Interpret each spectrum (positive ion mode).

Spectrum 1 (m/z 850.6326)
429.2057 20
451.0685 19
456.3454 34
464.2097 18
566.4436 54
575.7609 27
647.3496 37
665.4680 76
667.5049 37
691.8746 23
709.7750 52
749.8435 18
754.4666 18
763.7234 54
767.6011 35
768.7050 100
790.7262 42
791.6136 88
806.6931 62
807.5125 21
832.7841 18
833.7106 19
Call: Ion formula probably C49H89NO8P+. This scan alone may not settle the call. Much of the strong signal is not assigned to this ion. Retention 3295 s.

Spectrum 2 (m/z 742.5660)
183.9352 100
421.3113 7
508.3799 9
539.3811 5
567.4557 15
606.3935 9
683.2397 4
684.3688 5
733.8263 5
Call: Ion formula probably C40H80NNaO7P+. What was isolated is the M+2 isotope of that ion. Retention 3206 s.

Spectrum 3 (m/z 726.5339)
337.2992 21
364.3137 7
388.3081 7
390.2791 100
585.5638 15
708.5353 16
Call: Ion formula probably C41H75NO7P+. What was isolated is the M+2 isotope of that ion. Estimated probability 0.59. Retention 3399 s.

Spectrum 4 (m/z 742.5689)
184.1338 100 C10H18NO2+
275.3332 6
457.1317 12
480.4442 7
614.6390 11
699.5874 12
Call: Ion formula probably C40H82NNaO7P+. Likely class: Glycerophospholipids. This scan alone may not settle the call. Estimated probability 0.68. Retention 3388 s.

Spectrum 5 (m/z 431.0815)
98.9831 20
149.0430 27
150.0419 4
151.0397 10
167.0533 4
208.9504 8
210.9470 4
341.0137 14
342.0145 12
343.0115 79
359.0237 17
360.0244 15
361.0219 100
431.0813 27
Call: Likely inorganic or metal-containing ion. This scan alone may not settle the call. Estimated probability 0.65. Retention 3046 s.

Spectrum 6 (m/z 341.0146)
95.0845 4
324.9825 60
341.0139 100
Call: Candidate ion formulas, none certain: C13H9O11+ 0.30. Retention 3041 s.

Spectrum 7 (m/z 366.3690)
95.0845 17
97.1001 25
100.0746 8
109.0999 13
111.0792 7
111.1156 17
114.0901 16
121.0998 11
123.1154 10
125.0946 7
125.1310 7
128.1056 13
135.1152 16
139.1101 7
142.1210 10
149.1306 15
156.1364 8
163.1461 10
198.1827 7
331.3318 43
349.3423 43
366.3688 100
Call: Losses from the precursor: NH3 to 349.3423, H2O + NH3 to 331.3318. Retention 2837 s.

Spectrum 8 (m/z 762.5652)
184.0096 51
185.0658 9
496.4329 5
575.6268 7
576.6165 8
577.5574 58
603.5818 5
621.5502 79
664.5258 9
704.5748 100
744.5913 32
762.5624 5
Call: Ion formula probably C41H81NO9P+. Retention 2911 s.

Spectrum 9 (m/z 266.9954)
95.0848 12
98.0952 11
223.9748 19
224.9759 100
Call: Likely inorganic or metal-containing ion. Estimated probability 0.80. Retention 3350 s.

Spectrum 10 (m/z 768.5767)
184.0356 100 C8H8O5+•
185.0303 11
186.0962 6
527.4161 5
709.6105 19
Call: Ion formula probably C40H83NO10P+. Retention 3309 s.

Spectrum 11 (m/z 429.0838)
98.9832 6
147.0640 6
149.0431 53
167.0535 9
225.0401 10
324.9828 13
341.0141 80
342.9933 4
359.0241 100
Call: Probably not a sample metabolite as such: magnesium adduct ion, MgC18H19N3O6S+. Estimated probability 0.51. Retention 3039 s.

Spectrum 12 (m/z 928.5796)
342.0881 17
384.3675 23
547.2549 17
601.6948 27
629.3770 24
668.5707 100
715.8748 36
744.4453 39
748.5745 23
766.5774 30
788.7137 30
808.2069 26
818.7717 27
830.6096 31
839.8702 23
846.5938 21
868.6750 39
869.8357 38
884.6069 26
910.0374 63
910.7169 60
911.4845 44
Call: Ion formula probably C52H82NO13+. This scan alone may not settle the call. Much of the strong signal is not assigned to this ion. Retention 2977 s.

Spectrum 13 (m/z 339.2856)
93.0689 5 C7H9+
95.0845 18 C7H11+
97.0638 3 C6H9O+
97.1001 13
107.0843 5
109.1000 13
111.0792 3
111.1156 6
121.0998 15
123.1154 5
125.0946 3 C6H14NaO+
135.1152 14
137.1309 2
139.1102 4 C7H16NaO+
149.1306 8
153.1256 2 C8H18NaO+
163.1461 4
165.1618 2
177.1617 2
247.2391 5
265.2492 6 C16H34NaO+ (C3H6O2 lost)
339.2853 100 C19H40NaO3+ (precursor)
Call: Ion formula probably C19H40NaO3+. Possibly formed in the source. Estimated probability 0.69. Retention 2841 s.

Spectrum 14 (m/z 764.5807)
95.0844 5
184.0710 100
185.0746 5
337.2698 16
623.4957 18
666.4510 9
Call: Ion formula probably C41H83NO9P+. This scan alone may not settle the call. Retention 3096 s.

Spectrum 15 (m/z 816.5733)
184.0237 100 C7H6NO5+
550.4042 13 C32H57NO4P+
757.5605 34 C42H80NO8P+•
Call: Tentatively the lipid PC 36:3;O2 (C44H82NO10P, [M+H]+). This scan alone may not settle the call. Estimated probability 0.62. Retention 3298 s.

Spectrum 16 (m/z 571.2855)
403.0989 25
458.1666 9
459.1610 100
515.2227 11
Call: Losses from the precursor: C4H8 to 515.2227. Candidate ion formulas, none certain: C27H43N2O11+ 0.18. Retention 2926 s.

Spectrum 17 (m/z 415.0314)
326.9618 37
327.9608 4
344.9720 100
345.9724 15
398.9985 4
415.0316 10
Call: Likely inorganic or metal-containing ion. Estimated probability 0.80. Retention 3345 s.

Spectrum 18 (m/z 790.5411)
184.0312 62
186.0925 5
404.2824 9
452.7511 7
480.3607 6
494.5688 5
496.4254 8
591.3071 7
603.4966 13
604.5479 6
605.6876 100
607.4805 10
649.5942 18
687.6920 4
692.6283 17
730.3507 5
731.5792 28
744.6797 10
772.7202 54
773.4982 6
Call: Ion formula probably C45H77NO8P+. This scan alone may not settle the call. Much of the strong signal is not assigned to this ion. Retention 3080 s.

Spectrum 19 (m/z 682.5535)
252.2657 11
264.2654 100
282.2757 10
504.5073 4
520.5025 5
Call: Likely inorganic or metal-containing ion. This scan alone may not settle the call. Estimated probability 0.78. Retention 3150 s.

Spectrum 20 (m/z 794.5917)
184.0040 70
184.9971 19
186.0260 7
611.5666 19 C41H73NO2+•
653.5958 10
735.5378 100
Call: Ion formula probably C42H85NO10P+. Estimated probability 0.51. Retention 3292 s.

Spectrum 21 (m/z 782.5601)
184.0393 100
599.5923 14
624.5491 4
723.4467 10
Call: Ion formula probably C42H80NNaO8P+. What was isolated is the M+2 isotope of that ion. Estimated probability 0.53. Retention 3182 s.

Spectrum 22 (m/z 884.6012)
184.0488 100
258.0764 9 C14H12NO4+
262.0344 5 C12H8NO6+
282.9593 28
384.3506 6
418.2937 9 C25H40NO4+
451.1232 12
506.4658 19
588.7591 10
602.3959 4
616.6059 14
620.3520 17
627.5430 22
685.4292 20 C36H64NO9P+•
745.8477 17
847.7891 13
866.6592 45
Call: Ion formula probably C48H87NO11P+. This scan alone may not settle the call. Estimated probability 0.72. Retention 3109 s.

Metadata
Sample origin: Homo sapiens
Instrument: LTQ Orbitrap Velos
Run details: material: cultured lung cells, lipid extract; treatment: pandemic H1N1 influenza virus (Cal04); strain: Calu-3; time: 24 h; method: lipidomics LC-MS/MS, positive mode, C18 column, LTQ Orbitrap Velos; extract: MPLEx chloroform/methanol, organic phase (lipids)
Title: Human Calu-3 cell lipidome response to H1N1
Accession: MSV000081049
